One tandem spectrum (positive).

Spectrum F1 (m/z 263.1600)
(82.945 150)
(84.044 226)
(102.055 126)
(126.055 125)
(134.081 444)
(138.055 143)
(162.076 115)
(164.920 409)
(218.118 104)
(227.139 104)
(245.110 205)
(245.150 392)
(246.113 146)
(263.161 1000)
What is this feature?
By mass alone: 134.081 C5H12NO3+, 102.055 C4H8NO2+, 84.044 C4H6NO+. Eluted at 0.6 min.

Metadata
Source given for the study: environmental samples
MS platform: Q Exactive
Preparation in this study: Dissolved organic matter extracted by solid phase extraction (PPL); untargeted LC-MS/MS on a Q Exactive.
Material: coral reef dissolved organic matter (PPL extract)
Extract: solid phase extraction PPL
Setting: coral reef incubation experiment
Study: Coral reef DOM - REACTOME Hawaii 2017
